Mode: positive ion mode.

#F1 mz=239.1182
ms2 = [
    (62.911, 1.6),
    (65.054, 1.5),
    (70.066, 1.5),
    (81.070, 1.9),
    (84.081, 1.7),
    (89.060, 8.9),
    (91.889, 2.2),
    (98.938, 1.4),
    (106.140, 1.6),
    (126.055, 3.5),
    (133.086, 3.3),
    (137.059, 1.9),
    (144.081, 100.0, "C10H10N+"),
    (145.084, 11.0),
    (220.133, 2.4),
    (222.113, 2.4),
    (228.141, 1.6),
    (239.118, 7.1, "C15H15N2O+ precursor")
]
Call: Tentative composition C15H15N2O+. Estimated probability 0.62. It comes off at 2.5 min.
Possible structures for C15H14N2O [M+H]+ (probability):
  O=c1ccccn1CCc1c[nH]c2ccccc12 (in silico) 0.11
  1-[2-(1H-indol-3-yl)ethyl]pyrrole-2-carbaldehyde, O=Cc1cccn1CCc1c[nH]c2ccccc12 0.05
  other 0.84

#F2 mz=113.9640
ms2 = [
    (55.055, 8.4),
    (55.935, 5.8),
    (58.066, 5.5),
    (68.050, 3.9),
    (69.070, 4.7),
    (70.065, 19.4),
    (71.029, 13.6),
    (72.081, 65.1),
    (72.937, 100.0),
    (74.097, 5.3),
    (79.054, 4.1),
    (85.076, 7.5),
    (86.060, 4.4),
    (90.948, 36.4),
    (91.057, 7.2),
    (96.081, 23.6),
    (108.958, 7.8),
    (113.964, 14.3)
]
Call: Probably not a sample metabolite as such: iron adduct ion, FeC2H4NO+. A better scan would help confirm this. Estimated probability 0.95. It comes off at 2.2 min.

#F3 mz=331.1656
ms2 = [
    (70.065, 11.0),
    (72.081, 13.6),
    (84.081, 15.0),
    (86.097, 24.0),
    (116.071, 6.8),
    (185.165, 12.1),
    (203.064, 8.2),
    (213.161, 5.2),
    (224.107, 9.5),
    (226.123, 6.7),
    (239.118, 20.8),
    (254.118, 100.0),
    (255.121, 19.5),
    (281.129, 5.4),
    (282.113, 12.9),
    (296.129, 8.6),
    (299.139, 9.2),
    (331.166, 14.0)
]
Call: Formula candidates: C18H23N2O4+ (86% of fragment height). The first would be C18H22N2O4 as [M+H]+. Assuming C18H23N2O4+: peaks explained: 299.139 C17H19N2O3+, 296.129 C18H18NO3+, 282.113 C17H16NO3+, 281.129 C17H17N2O2+, 254.118 C16H16NO2+, 239.118 C15H15N2O+, 226.123 C15H16NO+, 224.107 C15H14NO+, 116.071 C5H10NO2+, 86.097 C5H12N+, 84.081 C5H10N+, 72.081 C4H10N+, 70.065 C4H8N+. It comes off at 2.4 min.

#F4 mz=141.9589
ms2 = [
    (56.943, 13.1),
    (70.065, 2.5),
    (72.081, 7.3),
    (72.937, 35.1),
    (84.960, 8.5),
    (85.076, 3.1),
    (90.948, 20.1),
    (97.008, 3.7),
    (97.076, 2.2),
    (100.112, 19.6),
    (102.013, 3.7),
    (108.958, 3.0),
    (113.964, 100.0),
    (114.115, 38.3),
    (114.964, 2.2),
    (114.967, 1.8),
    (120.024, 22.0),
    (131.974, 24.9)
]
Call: Reads as inorganic or metal-containing ion. Estimated probability 0.80. It comes off at 2.0 min.

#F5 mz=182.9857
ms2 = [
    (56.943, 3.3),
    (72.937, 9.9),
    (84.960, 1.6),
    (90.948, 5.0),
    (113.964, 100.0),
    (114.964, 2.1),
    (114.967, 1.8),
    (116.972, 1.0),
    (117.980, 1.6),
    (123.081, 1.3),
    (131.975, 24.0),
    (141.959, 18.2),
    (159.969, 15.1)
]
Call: Reads as inorganic or metal-containing ion. Estimated probability 0.80. It comes off at 2.2 min.

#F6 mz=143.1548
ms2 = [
    (72.081, 20.6, "C4H10N+"),
    (84.960, 99.1),
    (85.076, 11.3, "C4H9N2+"),
    (97.008, 5.5),
    (98.060, 7.2),
    (98.096, 5.6, "C6H12N+"),
    (100.112, 72.4, "C6H14N+"),
    (101.116, 5.3),
    (102.013, 3.4),
    (102.970, 15.3),
    (114.115, 100.0),
    (115.119, 6.7),
    (116.972, 3.4),
    (120.024, 31.8),
    (120.981, 6.1),
    (121.966, 5.7),
    (122.019, 8.8),
    (143.154, 16.6, "C8H19N2+ precursor")
]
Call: Likely formula C8H18N2 ([M+H]+, ion C8H19N2+). Estimated probability 0.74. It comes off at 2.5 min.

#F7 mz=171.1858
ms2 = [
    (72.045, 8.3),
    (72.081, 9.5, "C4H10N+"),
    (88.953, 10.0),
    (89.071, 12.0),
    (89.940, 7.1),
    (100.112, 100.0, "C6H14N+"),
    (101.115, 5.8),
    (107.951, 7.8),
    (113.107, 7.4, "C6H13N2+"),
    (125.961, 7.2),
    (130.967, 28.3),
    (131.930, 6.6),
    (142.147, 31.5),
    (148.977, 35.2),
    (149.941, 12.0),
    (149.961, 7.0),
    (150.014, 8.8),
    (171.186, 10.6, "C10H23N2+ precursor")
]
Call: Likely formula C10H22N2 ([M+H]+, ion C10H23N2+). Estimated probability 0.86. It comes off at 2.1 min.
Possible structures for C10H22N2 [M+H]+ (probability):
  N,N,N',N'-tetraethylethene-1,2-diamine, CCN(C=CN(CC)CC)CC 0.17
  other 0.83

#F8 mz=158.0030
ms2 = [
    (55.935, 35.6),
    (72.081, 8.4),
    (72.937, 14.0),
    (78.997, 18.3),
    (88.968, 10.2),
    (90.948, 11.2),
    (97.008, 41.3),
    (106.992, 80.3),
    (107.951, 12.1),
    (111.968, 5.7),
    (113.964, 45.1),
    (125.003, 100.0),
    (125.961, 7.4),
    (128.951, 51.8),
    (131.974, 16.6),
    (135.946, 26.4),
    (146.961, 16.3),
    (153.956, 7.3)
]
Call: Probably not a sample metabolite as such: iron adduct ion, FeC5H10O2+. A better scan would help confirm this. Estimated probability 0.94. It comes off at 2.1 min.

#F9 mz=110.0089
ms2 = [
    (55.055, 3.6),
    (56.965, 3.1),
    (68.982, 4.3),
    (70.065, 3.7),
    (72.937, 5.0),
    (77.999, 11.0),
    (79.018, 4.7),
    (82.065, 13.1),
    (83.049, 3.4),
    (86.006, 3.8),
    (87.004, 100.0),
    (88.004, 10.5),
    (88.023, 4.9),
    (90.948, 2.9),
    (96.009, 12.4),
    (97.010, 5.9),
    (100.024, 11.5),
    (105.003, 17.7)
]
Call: Probably not a sample metabolite as such: magnesium adduct ion, MgC3H4NO2+. Estimated probability 0.94. It comes off at 2.2 min.

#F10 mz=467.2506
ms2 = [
    (70.065, 10.8, "C4H8N+"),
    (84.081, 22.9, "C5H10N+"),
    (86.096, 8.5, "C5H12N+"),
    (110.097, 5.6, "C7H12N+"),
    (113.108, 8.7, "C6H13N2+"),
    (116.071, 6.7, "C5H10NO2+"),
    (130.087, 6.1, "C6H12NO2+"),
    (142.087, 6.7, "C7H12NO2+"),
    (155.118, 20.0, "C8H15N2O+"),
    (191.118, 7.5, "C11H15N2O+"),
    (193.134, 4.6, "C11H17N2O+"),
    (201.124, 25.0, "C9H17N2O3+"),
    (316.201, 4.6, "C18H26N3O2+"),
    (318.218, 12.0, "C18H28N3O2+"),
    (362.207, 19.7, "C19H28N3O4+"),
    (380.220, 6.1),
    (425.239, 5.8, "C20H33N4O6+"),
    (467.250, 100.0, "C22H35N4O7+ precursor")
]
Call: Tentative composition C22H35N4O7+. A better scan would help confirm this. Estimated probability 0.72. It comes off at 2.2 min.

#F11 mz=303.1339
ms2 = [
    (61.029, 6.1, "C2H5O2+"),
    (70.065, 15.5, "C4H8N+"),
    (72.081, 8.1, "C4H10N+"),
    (84.081, 26.0, "C5H10N+"),
    (86.097, 19.8, "C5H12N+"),
    (90.977, 26.8),
    (116.071, 12.7, "C5H10NO2+"),
    (120.081, 6.6, "C8H10N+"),
    (123.079, 43.8),
    (144.102, 13.9, "C7H14NO2+"),
    (176.143, 7.3),
    (195.092, 77.1, "C13H11N2+"),
    (207.092, 7.2, "C14H11N2+"),
    (225.103, 8.9, "C14H13N2O+"),
    (285.123, 97.9, "C16H17N2O3+"),
    (286.127, 13.4),
    (291.281, 6.0),
    (303.133, 100.0, "C16H19N2O4+ precursor")
]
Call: Tentatively Aspergillspin B, OCC(O)C(O)CC(O)c1nccc2c1[nH]c1ccccc12 (C16H18N2O4, [M+H]+). A better scan would help confirm this. Estimated probability 0.57. It comes off at 2.2 min.
Possible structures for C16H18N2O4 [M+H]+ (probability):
  Aspergillspin B, OCC(O)C(O)CC(O)c1nccc2c1[nH]c1ccccc12 0.57
  other 0.43

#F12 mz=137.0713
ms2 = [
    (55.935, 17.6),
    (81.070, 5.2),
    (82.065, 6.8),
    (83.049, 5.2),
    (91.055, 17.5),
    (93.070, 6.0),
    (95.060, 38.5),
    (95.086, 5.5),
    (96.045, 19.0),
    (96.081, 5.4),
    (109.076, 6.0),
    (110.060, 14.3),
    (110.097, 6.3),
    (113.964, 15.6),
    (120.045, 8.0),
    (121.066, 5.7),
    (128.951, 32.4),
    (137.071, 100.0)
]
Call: The ion is C7H9N2O+. It comes off at 1.9 min.

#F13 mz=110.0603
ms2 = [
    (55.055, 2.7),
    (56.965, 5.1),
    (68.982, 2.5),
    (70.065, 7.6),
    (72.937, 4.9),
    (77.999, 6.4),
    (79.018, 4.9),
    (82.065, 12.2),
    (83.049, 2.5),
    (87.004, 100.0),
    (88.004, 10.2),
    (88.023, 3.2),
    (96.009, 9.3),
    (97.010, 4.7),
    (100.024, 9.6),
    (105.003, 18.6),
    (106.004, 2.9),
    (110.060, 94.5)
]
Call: The ion is C6H8NO+. A better scan would help confirm this. Much of the strong signal is not assigned to this ion. It comes off at 2.4 min.

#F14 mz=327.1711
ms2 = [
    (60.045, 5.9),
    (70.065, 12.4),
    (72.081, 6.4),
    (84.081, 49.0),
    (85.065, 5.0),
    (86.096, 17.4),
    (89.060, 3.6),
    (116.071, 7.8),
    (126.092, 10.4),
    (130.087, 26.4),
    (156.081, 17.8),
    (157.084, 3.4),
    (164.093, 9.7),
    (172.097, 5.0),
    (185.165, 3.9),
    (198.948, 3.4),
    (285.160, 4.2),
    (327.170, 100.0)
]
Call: Small ions: 164.093 C7H10N5+, 156.081 C11H10N+, 130.087 C6H12NO2+, 126.092 C7H12NO+, 116.071 C5H10NO2+, 89.060 C4H9O2+, 86.096 C5H12N+, 85.065 C5H9O+, 84.081 C5H10N+, 72.081 C4H10N+, 70.065 C4H8N+, 60.045 C2H6NO+. Formula candidates: C19H23N2O3+ (82% of fragment height). It comes off at 2.2 min.

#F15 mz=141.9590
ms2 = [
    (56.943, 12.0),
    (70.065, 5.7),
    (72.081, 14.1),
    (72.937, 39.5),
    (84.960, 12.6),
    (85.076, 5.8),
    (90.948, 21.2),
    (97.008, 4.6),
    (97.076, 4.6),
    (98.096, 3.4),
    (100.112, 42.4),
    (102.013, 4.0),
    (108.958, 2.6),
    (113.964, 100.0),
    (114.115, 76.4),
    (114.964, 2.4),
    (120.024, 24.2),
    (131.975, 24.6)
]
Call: Reads as inorganic or metal-containing ion. Estimated probability 0.80. It comes off at 2.4 min.

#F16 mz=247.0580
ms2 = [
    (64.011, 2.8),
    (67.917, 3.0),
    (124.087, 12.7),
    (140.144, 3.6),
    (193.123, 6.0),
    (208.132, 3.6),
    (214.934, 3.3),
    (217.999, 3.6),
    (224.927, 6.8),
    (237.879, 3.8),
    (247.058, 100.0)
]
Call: The ion is C11H12NaO5+. Another ion of the same compound would help confirm this. It comes off at 2.4 min.

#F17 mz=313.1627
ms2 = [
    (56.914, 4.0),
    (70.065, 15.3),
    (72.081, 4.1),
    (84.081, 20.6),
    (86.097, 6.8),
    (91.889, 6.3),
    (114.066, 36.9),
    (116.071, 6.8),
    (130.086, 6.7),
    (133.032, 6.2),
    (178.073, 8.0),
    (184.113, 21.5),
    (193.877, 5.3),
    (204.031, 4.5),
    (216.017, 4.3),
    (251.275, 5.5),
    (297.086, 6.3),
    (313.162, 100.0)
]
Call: Small ions: 130.086 C6H12NO2+, 116.071 C5H10NO2+, 114.066 C4H8N3O+, 86.097 C5H12N+, 84.081 C5H10N+, 72.081 C4H10N+, 70.065 C4H8N+. It comes off at 2.2 min.

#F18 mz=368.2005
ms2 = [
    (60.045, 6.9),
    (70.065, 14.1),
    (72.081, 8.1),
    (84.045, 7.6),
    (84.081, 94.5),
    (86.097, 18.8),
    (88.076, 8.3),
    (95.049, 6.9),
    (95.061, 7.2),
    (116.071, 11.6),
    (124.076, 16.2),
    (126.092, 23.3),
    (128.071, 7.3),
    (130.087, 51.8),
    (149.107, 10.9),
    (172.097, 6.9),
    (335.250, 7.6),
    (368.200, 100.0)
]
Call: Formula candidates: C18H30N3O3S+ (90% of fragment height). The first would be C18H29N3O3S as [M+H]+. Assuming C18H30N3O3S+: fragment formulas: 172.097 C8H14NO3+, 149.107 C9H13N2+, 130.087 C6H12NO2+, 128.071 C6H10NO2+, 126.092 C7H12NO+, 124.076 C7H10NO+, 116.071 C5H10NO2+, 95.061 C5H7N2+, 95.049 C6H7O+, 88.076 C4H10NO+, 86.097 C5H12N+, 84.081 C5H10N+, 84.045 C4H6NO+, 72.081 C4H10N+, 70.065 C4H8N+, 60.045 C2H6NO+. It comes off at 2.4 min.

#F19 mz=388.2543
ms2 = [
    (65.926, 4.7),
    (70.065, 16.6),
    (72.081, 5.8),
    (84.081, 15.8),
    (86.096, 14.7),
    (89.060, 100.0, "C4H9O2+ (*CCOCCO)"),
    (90.063, 4.9),
    (91.890, 5.4),
    (106.079, 5.3),
    (116.071, 15.7),
    (120.081, 6.9),
    (133.086, 54.1, "C6H13O3+ (*CCOCCOCCO)"),
    (169.181, 4.6),
    (177.112, 11.0, "C8H17O4+ (*CCOCCOCCOCCO)"),
    (210.126, 5.9),
    (270.101, 5.2),
    (371.227, 15.7, "C16H35O9+"),
    (377.885, 4.6)
]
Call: Likely Octaethylene glycol, OCCOCCOCCOCCOCCOCCOCCOCCO (C16H34O9, [M+NH4]+). Likely class: Organooxygen compounds. Estimated probability 0.87. It comes off at 2.4 min.
Possible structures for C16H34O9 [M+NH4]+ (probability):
  Octaethylene glycol, OCCOCCOCCOCCOCCOCCOCCOCCO 0.87
  other 0.13

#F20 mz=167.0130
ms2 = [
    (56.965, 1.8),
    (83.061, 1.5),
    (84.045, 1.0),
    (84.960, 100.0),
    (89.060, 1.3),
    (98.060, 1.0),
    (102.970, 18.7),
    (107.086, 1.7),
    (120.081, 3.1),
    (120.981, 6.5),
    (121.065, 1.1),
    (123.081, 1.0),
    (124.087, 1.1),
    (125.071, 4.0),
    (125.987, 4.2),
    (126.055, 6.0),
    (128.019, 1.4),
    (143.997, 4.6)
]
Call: Reads as inorganic or metal-containing ion. Estimated probability 0.80. It comes off at 2.0 min.

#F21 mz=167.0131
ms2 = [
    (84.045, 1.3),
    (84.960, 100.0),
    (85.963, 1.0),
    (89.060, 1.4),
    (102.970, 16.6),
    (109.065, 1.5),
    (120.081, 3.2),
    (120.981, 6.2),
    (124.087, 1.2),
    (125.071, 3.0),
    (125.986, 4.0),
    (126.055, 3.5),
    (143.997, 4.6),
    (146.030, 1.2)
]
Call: Reads as inorganic or metal-containing ion. Estimated probability 0.80. It comes off at 2.4 min.

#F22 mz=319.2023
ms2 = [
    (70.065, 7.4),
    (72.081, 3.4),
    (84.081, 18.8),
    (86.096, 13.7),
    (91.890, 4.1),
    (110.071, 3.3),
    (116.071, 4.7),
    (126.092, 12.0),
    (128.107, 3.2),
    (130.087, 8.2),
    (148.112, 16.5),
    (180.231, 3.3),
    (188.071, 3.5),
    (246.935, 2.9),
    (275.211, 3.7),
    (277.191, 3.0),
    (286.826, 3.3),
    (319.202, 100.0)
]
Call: Mass differences fit C2H2O to 277.191. Small ions: 148.112 C10H14N+, 130.087 C6H12NO2+, 128.107 C7H14NO+, 126.092 C7H12NO+, 116.071 C5H10NO2+, 110.071 C5H8N3+, 86.096 C5H12N+, 84.081 C5H10N+, 72.081 C4H10N+, 70.065 C4H8N+. Formula candidates: C18H27N2O3+ (70% of fragment height). It comes off at 2.2 min.

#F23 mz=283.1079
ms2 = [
    (96.044, 9.6, "C5H6NO+"),
    (118.065, 4.4, "C8H8N+"),
    (144.081, 9.5, "C10H10N+"),
    (146.060, 57.5, "C9H8NO+"),
    (147.064, 5.2),
    (170.060, 2.6),
    (188.071, 100.0, "C11H10NO2+"),
    (189.074, 13.3),
    (283.109, 3.5, "C16H15N2O3+ precursor")
]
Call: The ion is C16H15N2O3+. A better scan would help confirm this. Estimated probability 0.91. It comes off at 2.3 min.
Possible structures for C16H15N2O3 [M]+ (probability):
  O=C(O)C(Cc1c[nH]c2ccccc12)[n+]1cccc(O)c1 (in silico) 0.18
  other 0.82

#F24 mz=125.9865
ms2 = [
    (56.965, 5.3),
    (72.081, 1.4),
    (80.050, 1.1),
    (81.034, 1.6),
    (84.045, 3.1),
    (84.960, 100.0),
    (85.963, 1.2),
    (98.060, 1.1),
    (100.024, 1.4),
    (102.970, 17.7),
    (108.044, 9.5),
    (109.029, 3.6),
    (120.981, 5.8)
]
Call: Probably not a sample metabolite as such: calcium adduct ion, CaC3H4NO2+. Estimated probability 0.65. It comes off at 2.0 min.

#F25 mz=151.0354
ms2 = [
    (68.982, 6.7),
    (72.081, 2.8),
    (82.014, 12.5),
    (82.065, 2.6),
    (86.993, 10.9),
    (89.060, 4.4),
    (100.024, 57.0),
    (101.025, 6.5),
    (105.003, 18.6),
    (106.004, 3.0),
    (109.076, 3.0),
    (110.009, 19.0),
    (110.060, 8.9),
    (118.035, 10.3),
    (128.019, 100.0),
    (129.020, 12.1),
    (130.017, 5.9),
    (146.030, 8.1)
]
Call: Probably not a sample metabolite as such: magnesium adduct ion, MgC5H7N2O2+. Estimated probability 0.79. It comes off at 2.0 min.

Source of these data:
Sample origin: Mus musculus
Acquired on: Q Exactive
Preparation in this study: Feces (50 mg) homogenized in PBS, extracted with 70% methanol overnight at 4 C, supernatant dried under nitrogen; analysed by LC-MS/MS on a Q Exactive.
Material: feces
Data set: Mono-Colonized GF Reporter Mice
